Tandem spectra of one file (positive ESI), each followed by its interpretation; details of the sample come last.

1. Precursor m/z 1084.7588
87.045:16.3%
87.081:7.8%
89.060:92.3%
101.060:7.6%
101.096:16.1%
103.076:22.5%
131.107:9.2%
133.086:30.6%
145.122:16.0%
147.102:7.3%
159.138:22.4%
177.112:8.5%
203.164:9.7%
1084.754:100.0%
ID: Low-mass fragments fit 159.138 C9H19O2+, 147.102 C7H15O3+, 145.122 C8H17O2+, 133.086 C6H13O3+, 131.107 C7H15O2+, 103.076 C5H11O2+, 101.096 C6H13O+, 101.060 C5H9O2+, 89.060 C4H9O2+, 87.081 C5H11O+, 87.045 C4H7O2+. Often a marker: 133.086 (polyethylene glycol unit), 89.060 (polyethylene glycol unit); isomers are possible. Retention time: 2.1 min.

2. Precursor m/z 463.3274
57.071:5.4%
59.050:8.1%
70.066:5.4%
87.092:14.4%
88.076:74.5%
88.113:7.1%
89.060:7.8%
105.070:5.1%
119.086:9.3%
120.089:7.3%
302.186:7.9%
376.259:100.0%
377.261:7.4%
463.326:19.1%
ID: Low-mass fragments fit 119.086 C9H11+, 105.070 C8H9+, 89.060 C4H9O2+, 88.113 C5H14N+, 88.076 C4H10NO+, 87.092 C4H11N2+, 70.066 C4H8N+. Retention time: 2.0 min.

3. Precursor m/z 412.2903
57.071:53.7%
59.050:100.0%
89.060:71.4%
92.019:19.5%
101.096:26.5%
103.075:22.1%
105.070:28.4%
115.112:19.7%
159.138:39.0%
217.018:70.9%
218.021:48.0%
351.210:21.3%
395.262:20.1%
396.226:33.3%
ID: Low-mass fragments fit 115.112 C7H15O+, 105.070 C8H9+, 103.075 C5H11O2+, 101.096 C6H13O+, 89.060 C4H9O2+. Often a marker: 89.060 (polyethylene glycol unit); isomers are possible. Retention time: 2.0 min.

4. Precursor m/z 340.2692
57.071:15.1% "C4H9+"
59.050:43.0% "C3H7O+"
60.082:10.5%
81.070:6.6% "C6H9+"
83.086:6.7% "C6H11+"
85.029:100.0% "C4H5O2+"
87.081:8.0% "C5H11O+"
89.060:39.1% "C4H9O2+"
95.086:9.7% "C7H11+"
101.096:17.1% "C6H13O+"
103.076:12.0% "C5H11O2+"
145.122:10.7% "C8H17O2+ (C8H21NO4 lost)"
159.138:16.3% "C9H19O2+ (C7H19NO4 lost)"
323.242:50.6%
ID: Ion formula probably C16H38NO6+. Retention time: 2.0 min.

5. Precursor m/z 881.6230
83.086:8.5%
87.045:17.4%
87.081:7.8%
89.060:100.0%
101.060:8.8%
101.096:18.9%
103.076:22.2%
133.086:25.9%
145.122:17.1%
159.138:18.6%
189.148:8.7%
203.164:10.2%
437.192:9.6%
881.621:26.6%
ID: Low-mass fragments fit 103.076 C5H11O2+, 101.096 C6H13O+, 101.060 C5H9O2+, 89.060 C4H9O2+, 87.081 C5H11O+, 87.045 C4H7O2+, 83.086 C6H11+. Often a marker: 89.060 (polyethylene glycol unit); isomers are possible. Retention time: 2.1 min.

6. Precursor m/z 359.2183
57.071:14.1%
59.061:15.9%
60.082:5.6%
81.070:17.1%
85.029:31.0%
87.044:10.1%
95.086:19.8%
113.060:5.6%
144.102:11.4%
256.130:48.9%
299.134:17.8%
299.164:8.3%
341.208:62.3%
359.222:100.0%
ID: Mass differences fit H2O to 341.208. Low-mass fragments fit 144.102 C7H14NO2+, 113.060 C6H9O2+, 95.086 C7H11+, 87.044 C4H7O2+, 85.029 C4H5O2+, 81.070 C6H9+, 59.061 C2H7N2+. Often a marker: 85.029 (the acylcarnitine marker); isomers are possible. Retention time: 2.0 min.

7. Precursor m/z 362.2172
55.055:14.9% "C4H7+"
57.071:100.0% "C4H9+"
59.061:24.2%
69.070:22.7% "C5H9+"
92.020:55.8%
95.086:15.2% "C7H11+"
97.065:52.0% "C6H9O+"
99.044:55.3% "C5H7O2+"
111.081:14.7% "C7H11O+"
113.059:13.2% "C6H9O2+"
123.080:13.7% "C8H11O+"
278.064:19.7%
302.186:45.9%
343.218:16.0%
ID: Ion formula probably C17H32NO7+. Retention time: 2.0 min.
Possible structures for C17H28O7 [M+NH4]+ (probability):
- Monic acid A, CC(=CC(=O)O)CC1OCC(CC2OC2C(C)C(C)O)C(O)C1O 14%
- [6-oxo-6-(2-prop-2-enoyloxyethoxy)hexyl] 6-hydroxyhexanoate, C=CC(=O)OCCOC(=O)CCCCCOC(=O)CCCCCO 3%
- something else 83%

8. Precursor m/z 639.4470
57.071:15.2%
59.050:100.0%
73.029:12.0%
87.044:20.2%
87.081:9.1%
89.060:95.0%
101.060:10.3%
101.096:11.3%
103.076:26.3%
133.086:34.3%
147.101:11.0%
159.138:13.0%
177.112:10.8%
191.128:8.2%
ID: Low-mass fragments fit 133.086 C6H13O3+, 103.076 C5H11O2+, 101.096 C6H13O+, 101.060 C5H9O2+, 89.060 C4H9O2+, 87.081 C5H11O+, 87.044 C4H7O2+, 73.029 C3H5O2+. Often a marker: 133.086 (polyethylene glycol unit), 89.060 (polyethylene glycol unit); isomers are possible. Retention time: 2.1 min.

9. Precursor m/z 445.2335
57.071:10.5% "C4H9+"
59.061:76.5% "C2H7N2+"
69.045:100.0% "C3H5N2+"
89.060:5.7%
92.018:3.4%
92.023:5.1%
105.070:33.4% "C8H9+"
119.086:43.2% "C9H11+"
135.081:10.5% "C9H11O+"
352.142:3.2%
376.258:41.7%
377.263:14.3%
384.171:4.7%
415.212:4.4%
ID: Ion formula probably C24H33N2O6+. This ion alone may not settle the call. Retention time: 2.1 min.

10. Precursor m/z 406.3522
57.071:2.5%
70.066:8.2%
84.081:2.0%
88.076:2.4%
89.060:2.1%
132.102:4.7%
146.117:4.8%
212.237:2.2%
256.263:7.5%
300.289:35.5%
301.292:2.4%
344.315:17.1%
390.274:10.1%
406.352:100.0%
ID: Composition C22H48NO5+; not identified further. Retention time: 2.2 min.

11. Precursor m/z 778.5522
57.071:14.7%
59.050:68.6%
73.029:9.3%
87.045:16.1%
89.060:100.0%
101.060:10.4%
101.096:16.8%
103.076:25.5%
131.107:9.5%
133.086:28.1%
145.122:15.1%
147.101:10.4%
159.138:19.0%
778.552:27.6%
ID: Low-mass fragments fit 147.101 C7H15O3+, 145.122 C8H17O2+, 133.086 C6H13O3+, 131.107 C7H15O2+, 103.076 C5H11O2+, 101.096 C6H13O+, 101.060 C5H9O2+, 89.060 C4H9O2+, 87.045 C4H7O2+. Often a marker: 133.086 (polyethylene glycol unit), 89.060 (polyethylene glycol unit); isomers are possible. Retention time: 2.0 min.

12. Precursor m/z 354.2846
57.071:17.3% "C4H9+"
59.050:86.2% "C3H7O+"
83.086:6.6% "C6H11+"
87.045:10.6% "C4H7O2+"
89.060:19.0% "C4H9O2+"
92.020:10.8%
99.045:16.4% "C5H7O2+"
101.096:12.7% "C6H13O+"
103.076:100.0% "C5H11O2+"
115.112:9.6% "C7H15O+"
119.049:13.1% "C8H7O+"
159.138:20.4% "C9H19O2+ (C8H21NO4 lost)"
175.133:7.4% "C9H19O3+ (C8H21NO3 lost)"
337.258:45.2%
ID: Likely formula C17H36O6 ([M+NH4]+, ion C17H40NO6+). Class: Organooxygen compounds. Retention time: 2.1 min.
Possible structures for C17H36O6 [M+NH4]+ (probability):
- CCCCOCCOCCOCOCCOCCOCCCC 40%
- something else 60%

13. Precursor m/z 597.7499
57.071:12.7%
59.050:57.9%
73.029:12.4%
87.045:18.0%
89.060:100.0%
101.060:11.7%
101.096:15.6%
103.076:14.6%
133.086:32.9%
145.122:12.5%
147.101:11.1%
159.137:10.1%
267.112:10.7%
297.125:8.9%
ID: Low-mass fragments fit 145.122 C8H17O2+, 133.086 C6H13O3+, 103.076 C5H11O2+, 101.096 C6H13O+, 101.060 C5H9O2+, 89.060 C4H9O2+, 87.045 C4H7O2+, 73.029 C3H5O2+, 57.071 C4H9+. Often a marker: 133.086 (polyethylene glycol unit), 89.060 (polyethylene glycol unit); isomers are possible. Retention time: 2.1 min.

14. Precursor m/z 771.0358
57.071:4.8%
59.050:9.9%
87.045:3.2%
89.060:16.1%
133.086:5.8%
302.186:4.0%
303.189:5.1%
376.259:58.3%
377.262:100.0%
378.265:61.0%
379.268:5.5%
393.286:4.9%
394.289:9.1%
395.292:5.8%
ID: Low-mass fragments fit 133.086 C6H13O3+, 89.060 C4H9O2+. Often a marker: 89.060 (polyethylene glycol unit); isomers are possible. Retention time: 2.1 min.

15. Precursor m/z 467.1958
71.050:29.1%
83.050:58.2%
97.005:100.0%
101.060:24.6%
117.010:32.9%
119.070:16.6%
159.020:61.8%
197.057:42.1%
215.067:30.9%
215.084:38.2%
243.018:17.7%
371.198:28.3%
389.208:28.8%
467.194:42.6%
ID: Low-mass fragments fit 119.070 C5H11O3+, 101.060 C5H9O2+, 83.050 C5H7O+, 71.050 C4H7O+. Retention time: 2.1 min.

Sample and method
Organism or sample type: Homo sapiens
MS platform: Q-Exactive MS
Study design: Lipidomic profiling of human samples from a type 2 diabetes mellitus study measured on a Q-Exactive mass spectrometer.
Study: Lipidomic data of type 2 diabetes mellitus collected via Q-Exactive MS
